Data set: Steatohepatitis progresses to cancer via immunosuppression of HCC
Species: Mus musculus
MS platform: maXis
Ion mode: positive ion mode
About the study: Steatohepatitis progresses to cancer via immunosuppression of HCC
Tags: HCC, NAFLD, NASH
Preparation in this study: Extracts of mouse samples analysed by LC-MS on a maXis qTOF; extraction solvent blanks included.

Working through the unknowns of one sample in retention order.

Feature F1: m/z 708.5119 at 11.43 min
120.9660[96] [C2H2O4P+]  125.0048[209]  184.0726[652]  313.2726[126] [C19H37O3+]  325.2199[87]  327.0755[165]  345.7735[132]  348.1252[102]  383.1483[341]  400.8459[99]  426.3200[90] [C24H44NO5+]  439.1997[464]  440.2122[200]  495.2692[676] [C23H44O9P+]  496.2715[176]  497.2789[108] [C23H46O9P+]  517.8360[99]  538.4938[87]  551.3325[529] [C27H52O9P+ (C10H23N lost)]  552.3371[150]  563.4922[126]  581.0488[81]  607.3890[532] [C31H60O9P+ (C6H15N lost)]  608.3925[488] [C30H59NO9P+ (C7H16 lost)]  609.3990[102]  641.4862[96]  663.4557[697] [C35H68O9P+ (C2H7N lost)]  664.4608[392]  665.4694[182] [C35H70O9P+ (C2H5N lost)]  704.5843[84]  705.1720[81]  705.5773[93]  706.4346[155]  706.4912[120]  706.5964[102]  708.5175[999] [precursor]
A weak lead: PS O-31:0, C37H74NO9P, [M+H]+.

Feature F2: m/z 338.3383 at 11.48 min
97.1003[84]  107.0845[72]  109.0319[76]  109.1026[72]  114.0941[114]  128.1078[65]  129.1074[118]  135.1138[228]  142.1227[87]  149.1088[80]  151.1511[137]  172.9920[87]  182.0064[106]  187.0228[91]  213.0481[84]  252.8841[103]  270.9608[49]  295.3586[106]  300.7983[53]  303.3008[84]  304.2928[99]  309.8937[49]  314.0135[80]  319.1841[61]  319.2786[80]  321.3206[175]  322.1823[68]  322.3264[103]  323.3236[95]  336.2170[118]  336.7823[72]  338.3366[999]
Composition C22H44NO+; not identified further. A better scan would help confirm this.

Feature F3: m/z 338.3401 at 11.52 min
81.0699[23] [C6H9+]  83.0484[17] [C5H7O+]  83.0845[33] [C6H11+]  97.1007[33] [C7H13+]  100.0755[32] [C5H10NO+]  109.0972[30]  111.1150[24] [C8H15+]  114.0929[21]  121.1023[57]  123.1178[15] [C9H15+]  125.0952[24] [C8H13O+]  128.1115[13]  133.9591[12]  135.1162[45] [C10H15+]  138.1241[12]  139.1465[15] [C10H19+ (C12H25NO lost)]  142.1225[31] [C8H16NO+ (C14H28 lost)]  153.1364[12]  156.1358[21] [C9H18NO+ (C13H26 lost)]  162.9087[12]  167.1389[12]  191.1788[22]  198.1839[15] [C12H24NO+ (C10H20 lost)]  221.2175[11]  223.2094[15]  226.2127[36] [C14H28NO+ (C8H16 lost)]  235.2233[15]  240.2220[13]  251.2223[13]  268.2597[22] [C17H34NO+ (C5H10 lost)]  297.3297[13]  303.3028[36] [C22H39+ (H2O + NH3 lost)]  321.3107[147] [C22H41O+ (NH3 lost)]  322.3107[20] [C21H40NO+ (CH4 lost)]  336.3246[13]  338.3409[999] [precursor]
A weak lead: FA 22:1 amide, C22H43NO, [M+H]+.

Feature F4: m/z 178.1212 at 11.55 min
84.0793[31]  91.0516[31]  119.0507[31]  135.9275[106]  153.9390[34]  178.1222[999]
Composition C11H16NO+; not identified further. A better scan would help confirm this.

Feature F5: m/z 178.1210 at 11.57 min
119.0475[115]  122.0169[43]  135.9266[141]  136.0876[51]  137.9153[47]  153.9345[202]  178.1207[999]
Composition C11H16NO+; not identified further.

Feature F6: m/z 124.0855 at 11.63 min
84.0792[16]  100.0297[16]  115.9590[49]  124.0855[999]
Composition C6H10N3+; not identified further. A better scan would help confirm this.

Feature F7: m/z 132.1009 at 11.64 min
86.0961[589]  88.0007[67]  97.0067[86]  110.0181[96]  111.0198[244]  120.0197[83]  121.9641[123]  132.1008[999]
Composition C6H14NO2+; not identified further. A better scan would help confirm this.

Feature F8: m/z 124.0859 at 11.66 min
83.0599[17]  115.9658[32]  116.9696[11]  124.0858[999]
Composition C6H10N3+; not identified further. A better scan would help confirm this.

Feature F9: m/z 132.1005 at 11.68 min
74.9376[63]  86.0959[999] [C5H12N+ (CH2O2 lost)]  88.0003[76]  91.0108[89]  97.0099[89]  110.0127[66]  111.0206[192]  112.0209[81]  121.9638[89]  132.1005[736] [precursor]
Tentatively Leucine, CC(C)CC(N)C(=O)O or a related isomer (C6H13NO2, [M+H]+). A better scan would help confirm this.
Structure candidates for C6H13NO2 [M+H]+, most likely first: 0.58 Leucine, CC(C)CC(N)C(=O)O | 0.08 Isoleucine, CCC(C)C(N)C(=O)O | 0.34 not listed

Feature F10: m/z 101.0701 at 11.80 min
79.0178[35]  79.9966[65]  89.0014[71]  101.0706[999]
Ion formula probably C4H9N2O+. A better scan would help confirm this.

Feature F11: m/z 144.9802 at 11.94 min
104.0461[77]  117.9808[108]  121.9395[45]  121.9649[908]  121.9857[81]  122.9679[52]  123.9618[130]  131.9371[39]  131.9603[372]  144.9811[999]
Likely inorganic or metal-containing ion.

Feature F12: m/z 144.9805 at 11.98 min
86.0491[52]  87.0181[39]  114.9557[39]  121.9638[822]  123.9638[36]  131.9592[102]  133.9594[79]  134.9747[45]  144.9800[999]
Likely inorganic or metal-containing ion.

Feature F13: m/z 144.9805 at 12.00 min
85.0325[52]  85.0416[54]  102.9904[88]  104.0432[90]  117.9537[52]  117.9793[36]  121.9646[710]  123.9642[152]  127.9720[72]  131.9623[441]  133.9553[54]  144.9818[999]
Likely inorganic or metal-containing ion.

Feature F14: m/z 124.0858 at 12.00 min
80.0493[19] [C5H6N+ (CH4N2 lost)]  107.0592[18] [C6H7N2+ (NH3 lost)]  115.9680[35]  124.0861[999] [precursor]
C6H10N3+; most likely C6H9N3 as [M+H]+. No structure assigned.
Structure candidates for C6H9N3 [M+H]+, most likely first: 0.40 benzene-1,2,4-triamine, Nc1ccc(N)c(N)c1 | 0.09 benzene-1,2,3-triamine, Nc1cccc(N)c1N | 0.03 pyridin-3-ylmethanediamine, NC(N)c1cccnc1 | 0.48 not listed

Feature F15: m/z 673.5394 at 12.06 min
135.1154[57] [C10H15+]  245.2279[65]  281.2462[212] [C18H33O2+]  299.2546[153] [C18H35O3+]  339.2660[63] [C24H35O+]  357.2787[999] [C24H37O2+]  358.2805[167]  375.2866[73] [C24H39O3+]  655.5256[50] [C42H71O5+ (H2O lost)]
Likely CCCCCCCCC=CCCCCCCCC(=O)OC1CCC2(C)C(C1)CC(O)C1C2CC(O)C2(C)C(C(C)CCC(=O)O)CCC12 or a close isomer (C42H72O6, [M+H]+). Likely class: Steroids and steroid derivatives.

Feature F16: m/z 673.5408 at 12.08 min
263.2320[42]  281.2466[230] [C18H33O2+]  299.2609[144]  339.2646[57] [C24H35O+]  357.2774[999] [C24H37O2+]  358.2792[320]  359.2804[45]  375.2864[48] [C24H39O3+]  673.5496[40]
Likely CCCCCCCCC=CCCCCCCCC(=O)OC1CCC2(C)C(C1)CC(O)C1C2CC(O)C2(C)C(C(C)CCC(=O)O)CCC12 or a close isomer (C42H72O6, [M+H]+). A better scan would help confirm this.
